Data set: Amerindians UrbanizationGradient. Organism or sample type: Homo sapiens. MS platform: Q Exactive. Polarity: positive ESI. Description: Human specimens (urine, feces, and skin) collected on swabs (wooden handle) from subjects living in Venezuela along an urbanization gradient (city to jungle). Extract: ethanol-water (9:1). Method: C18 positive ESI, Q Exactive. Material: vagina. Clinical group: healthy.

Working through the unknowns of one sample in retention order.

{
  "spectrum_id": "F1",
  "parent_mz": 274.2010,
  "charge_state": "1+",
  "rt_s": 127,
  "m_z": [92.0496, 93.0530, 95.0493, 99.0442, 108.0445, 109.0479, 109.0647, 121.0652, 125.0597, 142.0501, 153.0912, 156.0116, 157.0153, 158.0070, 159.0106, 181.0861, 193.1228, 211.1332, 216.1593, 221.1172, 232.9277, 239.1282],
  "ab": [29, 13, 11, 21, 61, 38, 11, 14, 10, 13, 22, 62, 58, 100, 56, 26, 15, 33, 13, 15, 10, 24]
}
Ion formula probably C14H28NO4+. This scan alone may not settle the call. Some main peaks are unassigned, so the spectrum may be mixed.

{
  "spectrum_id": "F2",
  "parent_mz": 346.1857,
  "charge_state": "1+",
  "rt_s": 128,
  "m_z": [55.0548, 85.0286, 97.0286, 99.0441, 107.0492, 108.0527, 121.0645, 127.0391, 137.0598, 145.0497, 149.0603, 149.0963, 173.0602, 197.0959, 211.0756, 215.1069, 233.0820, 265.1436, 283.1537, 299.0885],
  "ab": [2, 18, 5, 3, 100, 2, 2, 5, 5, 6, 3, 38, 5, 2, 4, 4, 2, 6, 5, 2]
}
[M+NH4]+ of C16H24O7; a weak lead is Rhododendrin, CC(CCc1ccc(O)cc1)OC1OC(CO)C(O)C(O)C1O or something close to it. Class: Fatty Acyls. (p = 0.69).
Ranked candidates for C16H24O7 [M+NH4]+: Rhododendrin, CC(CCc1ccc(O)cc1)OC1OC(CO)C(O)C(O)C1O, p=0.69; CC(O)CCc1ccc(OC2OC(CO)C(O)C(O)C2O)cc1, p=0.06; none of these, p=0.25
Peak assignments: 283.1537 = C15H23O5+ (CH5NO2 lost); 265.1436 = C15H21O4+ (CH7NO3 lost); 173.0602 = C11H9O2+ (C5H19NO5 lost); 149.0963 = C10H13O+ (C6H15NO6 lost); 145.0497 = C6H9O4+; 137.0598 = C8H9O2+; 127.0391 = C6H7O3+; 107.0492 = C7H7O+; 97.0286 = C5H5O2+; 85.0286 = C4H5O2+

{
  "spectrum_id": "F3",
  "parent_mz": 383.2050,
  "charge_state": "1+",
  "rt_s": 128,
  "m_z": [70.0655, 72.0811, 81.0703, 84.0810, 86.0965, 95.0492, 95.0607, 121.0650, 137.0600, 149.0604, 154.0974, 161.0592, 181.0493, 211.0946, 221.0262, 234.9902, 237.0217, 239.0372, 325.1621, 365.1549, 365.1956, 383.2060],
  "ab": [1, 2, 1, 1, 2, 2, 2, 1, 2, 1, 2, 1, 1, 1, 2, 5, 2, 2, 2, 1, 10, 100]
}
Mass differences fit H2O to 365.1956. Small ions: 95.0607 C5H7N2+, 86.0965 C5H12N+, 84.0810 C5H10N+, 81.0703 C6H9+, 72.0811 C4H10N+, 70.0655 C4H8N+. Formula: undetermined. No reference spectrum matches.

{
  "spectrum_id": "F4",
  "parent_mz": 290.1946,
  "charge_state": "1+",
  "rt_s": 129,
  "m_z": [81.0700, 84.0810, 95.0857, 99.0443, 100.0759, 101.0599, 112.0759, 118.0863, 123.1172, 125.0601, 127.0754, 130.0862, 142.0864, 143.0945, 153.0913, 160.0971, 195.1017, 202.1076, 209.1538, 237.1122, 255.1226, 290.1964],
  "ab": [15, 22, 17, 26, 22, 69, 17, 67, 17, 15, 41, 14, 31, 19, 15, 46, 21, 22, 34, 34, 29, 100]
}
Ion formula probably C14H28NO5+. This scan alone may not settle the call. (p = 0.68).
Peak assignments: 290.1964 = C14H28NO5+ (precursor); 209.1538 = C13H21O2+ (CH7NO3 lost); 202.1076 = C9H16NO4+ (C5H12O lost); 195.1017 = C11H15O3+ (C3H13NO2 lost); 160.0971 = C7H14NO3+ (C7H14O2 lost); 153.0913 = C9H13O2+ (C5H15NO3 lost); 142.0864 = C7H12NO2+ (C7H16O3 lost); 130.0862 = C6H12NO2+ (C8H16O3 lost); 127.0754 = C7H11O2+ (C7H17NO3 lost); 125.0601 = C7H9O2+ (C7H19NO3 lost); 123.1172 = C9H15+ (C5H13NO5 lost); 118.0863 = C5H12NO2+ (C9H16O3 lost); 112.0759 = C6H10NO+ (C8H18O4 lost); 101.0599 = C5H9O2+ (C9H19NO3 lost); 100.0759 = C5H10NO+ (C9H18O4 lost); 99.0443 = C5H7O2+ (C9H21NO3 lost); 95.0857 = C7H11+ (C7H17NO5 lost); 84.0810 = C5H10N+; 81.0700 = C6H9+

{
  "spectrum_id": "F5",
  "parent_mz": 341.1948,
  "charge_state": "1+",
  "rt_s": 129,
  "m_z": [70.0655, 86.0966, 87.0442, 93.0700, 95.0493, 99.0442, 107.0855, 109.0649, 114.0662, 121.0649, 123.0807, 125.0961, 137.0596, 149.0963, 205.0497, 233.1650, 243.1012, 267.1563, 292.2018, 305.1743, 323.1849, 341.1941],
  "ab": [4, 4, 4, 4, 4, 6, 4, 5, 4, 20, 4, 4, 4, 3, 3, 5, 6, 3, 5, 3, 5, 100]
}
Mass differences fit H2O to 323.1849, 2 H2O to 305.1743. Small ions: 107.0855 C8H11+, 93.0700 C7H9+, 87.0442 C4H7O2+, 86.0966 C5H12N+, 70.0655 C4H8N+. Formula: undetermined. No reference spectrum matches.

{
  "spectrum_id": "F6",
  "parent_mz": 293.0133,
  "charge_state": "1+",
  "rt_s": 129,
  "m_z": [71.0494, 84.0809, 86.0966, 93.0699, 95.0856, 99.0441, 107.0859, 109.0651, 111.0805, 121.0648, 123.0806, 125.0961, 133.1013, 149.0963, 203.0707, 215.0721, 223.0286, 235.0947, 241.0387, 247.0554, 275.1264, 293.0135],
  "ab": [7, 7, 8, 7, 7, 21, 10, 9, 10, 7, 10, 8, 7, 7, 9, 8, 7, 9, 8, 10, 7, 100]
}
The ion is C9H10N4NaO2S2+. Another ion of the same compound would help confirm this.

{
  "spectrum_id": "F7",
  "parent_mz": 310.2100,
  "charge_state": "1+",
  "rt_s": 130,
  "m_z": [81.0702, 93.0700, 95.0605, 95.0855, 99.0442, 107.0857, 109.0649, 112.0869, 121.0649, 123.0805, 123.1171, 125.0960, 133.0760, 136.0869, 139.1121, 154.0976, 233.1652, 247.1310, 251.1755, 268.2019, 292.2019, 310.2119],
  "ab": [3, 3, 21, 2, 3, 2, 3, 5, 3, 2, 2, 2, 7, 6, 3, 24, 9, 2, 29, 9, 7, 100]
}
C16H28N3O3+; most likely C16H27N3O3 as [M+H]+. No structure assigned. (p = 0.74).
Peak assignments: 310.2119 = C16H28N3O3+ (precursor); 292.2019 = C16H26N3O2+ (H2O lost); 268.2019 = C14H26N3O2+ (C2H2O lost); 251.1755 = C14H23N2O2+ (C2H5NO lost); 233.1652 = C14H21N2O+ (C2H7NO2 lost); 154.0976 = C7H12N3O+ (C9H16O2 lost); 139.1121 = C9H15O+ (C7H13N3O2 lost); 136.0869 = C7H10N3+ (C9H18O3 lost); 133.0760 = C8H9N2+ (C8H19NO3 lost); 123.1171 = C9H15+ (C7H13N3O3 lost); 121.0649 = C8H9O+ (C8H19N3O2 lost); 112.0869 = C5H10N3+ (C11H18O3 lost); 109.0649 = C7H9O+; 107.0857 = C8H11+; 99.0442 = C5H7O2+; 95.0855 = C7H11+; 95.0605 = C5H7N2+; 93.0700 = C7H9+; 81.0702 = C6H9+

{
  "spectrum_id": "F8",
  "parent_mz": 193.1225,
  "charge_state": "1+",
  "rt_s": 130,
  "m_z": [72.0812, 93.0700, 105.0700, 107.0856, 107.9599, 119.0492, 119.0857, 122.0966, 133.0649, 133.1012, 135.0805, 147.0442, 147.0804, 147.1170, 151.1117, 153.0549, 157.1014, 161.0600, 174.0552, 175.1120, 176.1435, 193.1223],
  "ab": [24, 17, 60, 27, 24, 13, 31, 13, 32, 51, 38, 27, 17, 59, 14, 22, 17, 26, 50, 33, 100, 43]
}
The ion is C12H17O2+. Possibly formed in the source. (p = 1.00).
Peak assignments: 193.1223 = C12H17O2+ (precursor); 175.1120 = C12H15O+ (H2O lost); 157.1014 = C12H13+ (2 H2O lost); 151.1117 = C10H15O+ (C2H2O lost); 147.1170 = C11H15+ (CH2O2 lost); 147.0804 = C10H11O+ (C2H6O lost); 135.0805 = C9H11O+ (C3H6O lost); 133.0649 = C9H9O+ (C3H8O lost); 119.0857 = C9H11+ (C3H6O2 lost); 119.0492 = C8H7O+ (C4H10O lost); 107.0856 = C8H11+ (C4H6O2 lost); 105.0700 = C8H9+ (C4H8O2 lost); 93.0700 = C7H9+ (C5H8O2 lost)
